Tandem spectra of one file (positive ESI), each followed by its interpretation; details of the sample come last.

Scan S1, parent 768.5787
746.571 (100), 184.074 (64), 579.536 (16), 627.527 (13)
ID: Best ion formula, uncertain: C40H83NO10P+. It comes off at 6.4 min.

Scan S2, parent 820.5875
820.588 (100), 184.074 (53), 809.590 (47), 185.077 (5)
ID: Best ion formula, uncertain: C47H83NO8P+. Likely class: Glycerophospholipids. It comes off at 6.4 min.
Assigned peaks: 184.074 C5H15NO4P+ | 820.588 C47H83NO8P+ (precursor)

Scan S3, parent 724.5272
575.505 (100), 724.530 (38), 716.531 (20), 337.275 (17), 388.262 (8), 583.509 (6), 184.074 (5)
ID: Best ion formula, uncertain: C41H75NO7P+. Likely class: Glycerophospholipids. It comes off at 6.4 min.
Assigned peaks: 184.074 C5H15NO4P+ | 337.275 C21H37O3+ | 575.505 C37H67O4+ | 583.509 C39H67O3+ | 724.530 C41H75NO7P+ (precursor)

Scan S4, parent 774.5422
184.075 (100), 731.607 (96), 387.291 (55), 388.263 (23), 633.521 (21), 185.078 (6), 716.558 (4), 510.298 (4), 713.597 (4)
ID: Best ion formula, uncertain: C45H77NO7P+. Likely class: Glycerophospholipids. It comes off at 6.4 min.
Assigned peaks: 184.075 C12H10NO+ | 387.291 C25H39O3+ | 510.298 C27H45NO6P+

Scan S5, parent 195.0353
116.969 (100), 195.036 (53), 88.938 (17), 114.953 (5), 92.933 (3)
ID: Reads as inorganic or metal-containing ion. It comes off at 6.5 min.

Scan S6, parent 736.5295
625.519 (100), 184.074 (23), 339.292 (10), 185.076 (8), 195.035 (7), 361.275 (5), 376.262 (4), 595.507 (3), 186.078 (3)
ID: Best ion formula, uncertain: C42H75NO7P+. It comes off at 6.5 min.
Assigned peaks: 184.074 C5H15NO4P+ | 361.275 C23H37O3+ | 625.519 C41H69O4+

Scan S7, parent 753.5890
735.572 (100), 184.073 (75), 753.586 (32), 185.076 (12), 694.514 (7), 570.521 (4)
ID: Best ion formula, uncertain: C43H82N2O6P+. It comes off at 6.5 min.

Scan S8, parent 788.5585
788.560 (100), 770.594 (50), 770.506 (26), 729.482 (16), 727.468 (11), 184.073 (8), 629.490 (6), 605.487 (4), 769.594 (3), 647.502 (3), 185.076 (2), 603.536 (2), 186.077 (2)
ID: Best ion formula, uncertain: C44H80NNaO7P+. This ion alone may not settle the call. It comes off at 6.6 min.

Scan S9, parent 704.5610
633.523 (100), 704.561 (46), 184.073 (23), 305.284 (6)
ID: A weak lead: PC O-31:1, C39H78NO7P, [M+H]+. It comes off at 6.7 min.
Assigned peaks: 184.073 C5H15NO4P+ | 305.284 C21H37O+ | 633.523 C36H74O6P+ (loss of C3H5NO) | 704.561 C39H79NO7P+ (precursor)

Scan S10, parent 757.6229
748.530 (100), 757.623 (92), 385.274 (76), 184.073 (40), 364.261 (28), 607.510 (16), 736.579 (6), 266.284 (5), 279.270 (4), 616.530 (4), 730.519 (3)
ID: Ion formula C43H86N2O6P+; adduct and structure open. It comes off at 6.7 min.
Assigned peaks: 184.073 C5H15NO4P+ | 266.284 C18H36N+ | 279.270 C19H35O+ | 757.623 C43H86N2O6P+ (precursor)

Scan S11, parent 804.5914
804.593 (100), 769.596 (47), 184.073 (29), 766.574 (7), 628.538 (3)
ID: Best ion formula, uncertain: C47H83NO7P+. It comes off at 6.7 min.

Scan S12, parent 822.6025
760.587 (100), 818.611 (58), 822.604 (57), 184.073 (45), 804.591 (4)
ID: Best ion formula, uncertain: C47H85NO8P+. It comes off at 6.7 min.

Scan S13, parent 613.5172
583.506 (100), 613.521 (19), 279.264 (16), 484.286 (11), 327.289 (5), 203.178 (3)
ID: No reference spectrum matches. Ranked ion formulas (unconfirmed): C38H70NaO4+ 0.10. Losses from the precursor: CH2O to 583.506. It comes off at 6.7 min.

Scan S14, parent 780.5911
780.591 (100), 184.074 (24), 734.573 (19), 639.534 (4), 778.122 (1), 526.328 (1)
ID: Best ion formula, uncertain: C45H83NO7P+. Likely class: Glycerophospholipids. It comes off at 6.8 min.
Assigned peaks: 184.074 C5H15NO4P+ | 780.591 C45H83NO7P+ (precursor)

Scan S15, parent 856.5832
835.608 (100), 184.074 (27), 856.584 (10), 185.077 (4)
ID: Best ion formula, uncertain: C48H84NNaO8P+. A better scan would help confirm this. Some main peaks are unassigned, so the spectrum may be mixed. It comes off at 6.8 min.

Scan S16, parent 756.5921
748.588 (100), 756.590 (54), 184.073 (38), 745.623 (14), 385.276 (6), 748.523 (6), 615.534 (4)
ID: Best ion formula, uncertain: C43H83NO7P+. Some main peaks are unassigned, so the spectrum may be mixed. It comes off at 6.8 min.

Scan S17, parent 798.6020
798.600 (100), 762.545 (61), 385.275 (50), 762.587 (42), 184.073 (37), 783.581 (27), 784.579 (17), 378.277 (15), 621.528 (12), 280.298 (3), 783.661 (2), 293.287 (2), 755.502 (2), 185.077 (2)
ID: Best ion formula, uncertain: C45H85NO8P+. It comes off at 6.8 min.

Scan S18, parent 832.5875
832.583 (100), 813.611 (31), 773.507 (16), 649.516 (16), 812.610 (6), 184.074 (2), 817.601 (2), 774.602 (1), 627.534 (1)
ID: Ion formula C46H84NNaO8P+; adduct and structure open. This ion alone may not settle the call. It comes off at 6.9 min.

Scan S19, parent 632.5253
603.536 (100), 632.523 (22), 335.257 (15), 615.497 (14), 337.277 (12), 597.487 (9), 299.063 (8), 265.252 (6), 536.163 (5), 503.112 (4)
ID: Ion formula C39H70NO5+; adduct and structure open. Some main peaks are unassigned, so the spectrum may be mixed. It comes off at 6.9 min.

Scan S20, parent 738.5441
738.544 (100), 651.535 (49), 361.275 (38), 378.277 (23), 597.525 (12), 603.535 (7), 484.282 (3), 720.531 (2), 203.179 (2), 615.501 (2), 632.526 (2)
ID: Ion formula C42H77NO7P+; adduct and structure open. Likely class: Glycerophospholipids. It comes off at 6.9 min.
Assigned peaks: 361.275 C23H37O3+ | 484.282 C25H43NO6P+ | 597.525 C40H69O3+ | 603.535 C39H71O4+ | 738.544 C42H77NO7P+ (precursor)

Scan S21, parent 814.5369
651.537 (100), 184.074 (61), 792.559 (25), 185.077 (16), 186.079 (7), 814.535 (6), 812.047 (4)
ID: Best ion formula, uncertain: C45H78NNaO8P+. This ion alone may not settle the call. It comes off at 6.9 min.

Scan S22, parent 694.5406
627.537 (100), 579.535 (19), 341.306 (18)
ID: Best ion formula, uncertain: C37H77NO8P+. It comes off at 6.9 min.

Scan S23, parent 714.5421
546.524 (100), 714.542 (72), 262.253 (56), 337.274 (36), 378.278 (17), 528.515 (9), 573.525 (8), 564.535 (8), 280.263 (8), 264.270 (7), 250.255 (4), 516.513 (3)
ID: C40H77NO7P+; most likely C40H76NO7P as [M+H]+. No structure assigned. Likely class: Glycerophospholipids. A better scan would help confirm this. It comes off at 7.0 min.
Assigned peaks: 262.253 C18H32N+ | 264.270 C18H34N+ | 280.263 C18H34NO+ | 337.274 C21H37O3+ | 528.515 C36H66NO+ | 546.524 C36H68NO2+ | 564.535 C36H70NO3+ | 573.525 C38H69O3+ | 714.542 C40H77NO7P+ (precursor)

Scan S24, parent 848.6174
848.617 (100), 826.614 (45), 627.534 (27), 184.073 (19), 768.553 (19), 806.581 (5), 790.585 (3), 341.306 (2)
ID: Best ion formula, uncertain: C49H87NO8P+. A better scan would help confirm this. It comes off at 7.0 min.
Assigned peaks: 184.073 C5H15NO4P+ | 627.534 C41H71O4+ | 768.553 C43H79NO8P+ (loss of C6H8) | 806.581 C47H83O8P+• | 848.617 C49H87NO8P+ (precursor)

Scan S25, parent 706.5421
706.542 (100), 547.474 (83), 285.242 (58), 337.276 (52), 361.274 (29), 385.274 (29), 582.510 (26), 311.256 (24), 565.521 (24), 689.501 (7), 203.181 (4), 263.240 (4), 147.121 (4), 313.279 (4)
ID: Best ion formula, uncertain: C45H72NO5+. It comes off at 7.0 min.
Assigned peaks: 285.242 C17H33O3+ | 337.276 C21H37O3+ | 361.274 C23H37O3+ | 385.274 C25H37O3+ | 547.474 C35H63O4+ | 706.542 C45H72NO5+ (precursor)

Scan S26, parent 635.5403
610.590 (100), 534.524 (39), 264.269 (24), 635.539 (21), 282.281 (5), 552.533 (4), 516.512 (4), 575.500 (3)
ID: Reads as inorganic or metal-containing ion. It comes off at 7.1 min.

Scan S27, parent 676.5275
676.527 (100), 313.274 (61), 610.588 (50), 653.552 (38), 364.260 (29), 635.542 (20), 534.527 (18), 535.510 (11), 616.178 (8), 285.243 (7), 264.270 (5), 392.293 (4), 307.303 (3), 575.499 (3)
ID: C37H75NO7P+; most likely C37H74NO7P as [M+H]+. No structure assigned. Likely class: Glycerophospholipids. It comes off at 7.1 min.
Assigned peaks: 264.270 C18H34N+ | 285.243 C17H33O3+ | 313.274 C19H37O3+ | 364.260 C18H39NO4P+ | 392.293 C20H43NO4P+ | 534.527 C35H68NO2+ | 535.510 C35H67O3+ | 676.527 C37H75NO7P+ (precursor)

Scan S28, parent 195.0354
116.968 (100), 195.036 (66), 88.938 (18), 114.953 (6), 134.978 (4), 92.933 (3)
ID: Reads as inorganic or metal-containing ion. It comes off at 7.1 min.

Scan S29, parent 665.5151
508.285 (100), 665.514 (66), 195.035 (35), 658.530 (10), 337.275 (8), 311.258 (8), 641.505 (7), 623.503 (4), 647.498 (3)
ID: Best ion formula, uncertain: C43H69O5+. Some main peaks are unassigned, so the spectrum may be mixed. It comes off at 7.1 min.

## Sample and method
Sample origin: Rattus norvegicus
Preparation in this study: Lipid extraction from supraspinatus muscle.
Health: rotator cuff tear
Setting: right shoulder
Time: 10 days after surgery
Material: supraspinatus muscle
Title: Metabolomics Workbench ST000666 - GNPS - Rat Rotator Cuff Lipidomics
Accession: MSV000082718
